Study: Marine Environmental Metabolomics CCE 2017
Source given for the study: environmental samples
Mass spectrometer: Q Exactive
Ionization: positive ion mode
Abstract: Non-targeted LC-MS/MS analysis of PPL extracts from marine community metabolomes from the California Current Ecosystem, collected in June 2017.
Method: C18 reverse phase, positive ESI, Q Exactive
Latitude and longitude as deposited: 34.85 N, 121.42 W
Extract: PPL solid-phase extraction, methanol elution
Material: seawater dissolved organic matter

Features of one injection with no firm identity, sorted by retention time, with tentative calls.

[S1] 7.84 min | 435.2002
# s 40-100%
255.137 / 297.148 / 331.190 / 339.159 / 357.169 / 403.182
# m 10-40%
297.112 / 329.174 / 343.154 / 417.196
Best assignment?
No formula scored well. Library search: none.

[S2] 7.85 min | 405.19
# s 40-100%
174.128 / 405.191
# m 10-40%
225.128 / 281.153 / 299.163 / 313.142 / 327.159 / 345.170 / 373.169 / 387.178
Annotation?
Low-mass fragments fit 174.128 C12H16N+. No formula scored well. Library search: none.

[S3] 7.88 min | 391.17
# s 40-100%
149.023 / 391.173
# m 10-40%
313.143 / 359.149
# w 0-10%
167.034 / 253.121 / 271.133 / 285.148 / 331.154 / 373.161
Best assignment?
No formula scored well. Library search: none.

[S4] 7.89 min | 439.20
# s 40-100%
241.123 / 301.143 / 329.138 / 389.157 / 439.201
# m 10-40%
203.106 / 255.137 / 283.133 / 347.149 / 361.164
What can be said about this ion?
Reads as calcium adduct ion (CaC18H38NO6Cl+).

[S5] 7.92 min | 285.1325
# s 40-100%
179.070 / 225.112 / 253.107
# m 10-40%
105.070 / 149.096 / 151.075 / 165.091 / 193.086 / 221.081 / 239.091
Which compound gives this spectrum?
Low-mass fragments fit 149.096 C10H13O+, 105.070 C8H9+. No formula scored well. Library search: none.

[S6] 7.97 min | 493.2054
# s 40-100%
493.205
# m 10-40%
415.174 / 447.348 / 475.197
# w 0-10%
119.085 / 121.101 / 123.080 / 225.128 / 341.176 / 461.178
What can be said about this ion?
Low-mass fragments fit 123.080 C8H11O+, 121.101 C9H13+, 119.085 C9H11+. No formula scored well. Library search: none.

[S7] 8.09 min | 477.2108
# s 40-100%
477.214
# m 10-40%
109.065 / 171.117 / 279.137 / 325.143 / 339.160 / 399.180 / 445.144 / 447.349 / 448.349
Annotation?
Low-mass fragments fit 171.117 C13H15+, 109.065 C7H9O+. No formula scored well. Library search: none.

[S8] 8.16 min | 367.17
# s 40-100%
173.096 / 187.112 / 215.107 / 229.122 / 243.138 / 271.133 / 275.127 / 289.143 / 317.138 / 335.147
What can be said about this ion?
Reads as calcium adduct ion (CaC14H33NO5S+).

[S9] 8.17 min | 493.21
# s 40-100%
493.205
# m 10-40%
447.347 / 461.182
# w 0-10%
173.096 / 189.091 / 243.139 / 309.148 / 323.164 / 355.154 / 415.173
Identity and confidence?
No formula scored well. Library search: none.

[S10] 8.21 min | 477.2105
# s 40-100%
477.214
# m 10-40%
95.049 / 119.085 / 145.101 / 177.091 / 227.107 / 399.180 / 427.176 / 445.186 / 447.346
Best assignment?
Low-mass fragments fit 145.101 C11H13+, 119.085 C9H11+, 95.049 C6H7O+. No formula scored well. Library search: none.

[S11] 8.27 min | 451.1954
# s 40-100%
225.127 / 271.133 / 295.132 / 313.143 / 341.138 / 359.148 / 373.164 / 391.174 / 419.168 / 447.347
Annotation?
No formula scored well. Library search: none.

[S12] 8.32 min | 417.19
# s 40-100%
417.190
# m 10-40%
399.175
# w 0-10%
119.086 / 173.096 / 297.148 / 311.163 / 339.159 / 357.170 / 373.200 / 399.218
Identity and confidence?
Low-mass fragments fit 119.086 C9H11+. No formula scored well. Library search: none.

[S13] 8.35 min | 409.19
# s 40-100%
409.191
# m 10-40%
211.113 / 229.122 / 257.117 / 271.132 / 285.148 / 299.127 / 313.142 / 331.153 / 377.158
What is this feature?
Reads as calcium adduct ion (CaC17H36NO5Cl+).

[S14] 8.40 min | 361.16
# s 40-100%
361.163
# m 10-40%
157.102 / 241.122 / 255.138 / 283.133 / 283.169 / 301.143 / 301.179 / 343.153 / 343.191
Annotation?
Reads as calcium adduct ion (CaC15H31NO4S+).

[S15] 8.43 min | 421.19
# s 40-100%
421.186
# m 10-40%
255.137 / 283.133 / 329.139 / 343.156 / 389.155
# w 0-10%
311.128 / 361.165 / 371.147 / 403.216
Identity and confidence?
Reads as calcium adduct ion (CaC18H36NO5Cl+).

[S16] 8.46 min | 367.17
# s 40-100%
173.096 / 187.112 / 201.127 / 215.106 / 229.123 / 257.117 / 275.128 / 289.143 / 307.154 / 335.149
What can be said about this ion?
Reads as calcium adduct ion (CaC14H33NO5S+).

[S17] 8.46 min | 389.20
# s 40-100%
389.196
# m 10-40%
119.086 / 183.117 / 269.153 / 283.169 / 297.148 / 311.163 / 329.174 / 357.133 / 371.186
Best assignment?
Low-mass fragments fit 119.086 C9H11+. No formula scored well. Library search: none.

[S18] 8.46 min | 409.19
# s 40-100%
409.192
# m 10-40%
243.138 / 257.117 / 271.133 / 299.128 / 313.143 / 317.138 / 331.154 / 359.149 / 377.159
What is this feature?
Reads as calcium adduct ion (CaC17H36NO5Cl+).

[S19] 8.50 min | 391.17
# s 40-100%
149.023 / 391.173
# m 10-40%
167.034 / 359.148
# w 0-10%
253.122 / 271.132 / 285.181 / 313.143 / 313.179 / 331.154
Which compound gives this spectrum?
No formula scored well. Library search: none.

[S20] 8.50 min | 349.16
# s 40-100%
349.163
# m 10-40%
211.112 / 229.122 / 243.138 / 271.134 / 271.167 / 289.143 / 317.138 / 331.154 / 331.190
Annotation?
Reads as calcium adduct ion (CaC14H31NO4S+).

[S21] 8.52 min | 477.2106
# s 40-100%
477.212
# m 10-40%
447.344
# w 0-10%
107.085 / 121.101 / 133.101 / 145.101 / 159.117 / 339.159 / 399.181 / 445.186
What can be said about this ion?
Low-mass fragments fit 145.101 C11H13+, 133.101 C10H13+, 121.101 C9H13+, 107.085 C8H11+. No formula scored well. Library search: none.

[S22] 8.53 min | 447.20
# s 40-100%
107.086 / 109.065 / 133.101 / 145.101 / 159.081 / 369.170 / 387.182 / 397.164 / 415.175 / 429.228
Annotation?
Low-mass fragments fit 145.101 C11H13+, 133.101 C10H13+, 109.065 C7H9O+, 107.086 C8H11+. No formula scored well. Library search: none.

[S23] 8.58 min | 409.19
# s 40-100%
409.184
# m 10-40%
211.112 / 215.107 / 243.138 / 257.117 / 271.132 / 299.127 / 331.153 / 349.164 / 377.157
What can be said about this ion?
Reads as calcium adduct ion (CaC17H36NO5Cl+).

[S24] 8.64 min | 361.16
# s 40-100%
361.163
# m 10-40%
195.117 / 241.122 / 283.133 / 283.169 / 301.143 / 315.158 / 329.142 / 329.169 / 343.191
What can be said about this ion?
Reads as calcium adduct ion (CaC15H31NO4S+).

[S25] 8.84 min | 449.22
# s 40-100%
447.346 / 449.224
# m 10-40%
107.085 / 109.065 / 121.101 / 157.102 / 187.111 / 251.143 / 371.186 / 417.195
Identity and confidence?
Low-mass fragments fit 121.101 C9H13+, 109.065 C7H9O+, 107.085 C8H11+. No formula scored well. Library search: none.

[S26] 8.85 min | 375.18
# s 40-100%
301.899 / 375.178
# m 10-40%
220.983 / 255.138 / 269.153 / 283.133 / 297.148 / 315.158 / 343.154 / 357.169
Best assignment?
No formula scored well. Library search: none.

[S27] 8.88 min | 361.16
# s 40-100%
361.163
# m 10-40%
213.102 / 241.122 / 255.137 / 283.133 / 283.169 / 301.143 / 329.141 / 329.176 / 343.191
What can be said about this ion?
Reads as calcium adduct ion (CaC15H31NO4S+).

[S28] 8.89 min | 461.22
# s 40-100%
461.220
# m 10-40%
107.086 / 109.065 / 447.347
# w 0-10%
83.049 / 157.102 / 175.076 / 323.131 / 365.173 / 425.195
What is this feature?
Low-mass fragments fit 109.065 C7H9O+, 107.086 C8H11+, 83.049 C5H7O+. No formula scored well. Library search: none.

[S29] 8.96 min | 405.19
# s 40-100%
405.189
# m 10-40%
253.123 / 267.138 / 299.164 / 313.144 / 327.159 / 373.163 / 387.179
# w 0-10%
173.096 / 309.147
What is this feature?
No formula scored well. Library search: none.

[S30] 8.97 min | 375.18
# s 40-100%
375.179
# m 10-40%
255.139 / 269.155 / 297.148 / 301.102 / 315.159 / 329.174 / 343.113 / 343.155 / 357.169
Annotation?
No formula scored well. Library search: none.

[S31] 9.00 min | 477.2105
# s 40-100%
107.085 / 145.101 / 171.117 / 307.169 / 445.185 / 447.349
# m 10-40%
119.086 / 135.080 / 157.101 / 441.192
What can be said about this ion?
Low-mass fragments fit 171.117 C13H15+, 145.101 C11H13+, 135.080 C9H11O+, 119.086 C9H11+, 107.085 C8H11+. No formula scored well. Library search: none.

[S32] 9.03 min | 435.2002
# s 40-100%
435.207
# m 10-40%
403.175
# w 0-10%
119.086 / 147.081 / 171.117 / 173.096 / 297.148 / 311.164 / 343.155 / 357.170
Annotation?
Low-mass fragments fit 171.117 C13H15+, 119.086 C9H11+. No formula scored well. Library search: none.

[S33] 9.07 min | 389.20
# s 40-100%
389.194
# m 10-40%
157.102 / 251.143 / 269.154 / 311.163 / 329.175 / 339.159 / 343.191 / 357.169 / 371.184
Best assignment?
Reads as calcium adduct ion (CaC18H36NO3Cl+).

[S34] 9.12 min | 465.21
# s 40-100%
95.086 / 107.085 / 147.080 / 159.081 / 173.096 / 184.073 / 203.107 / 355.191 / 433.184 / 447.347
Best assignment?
Low-mass fragments fit 147.080 C10H11O+, 107.085 C8H11+, 95.086 C7H11+. No formula scored well. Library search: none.
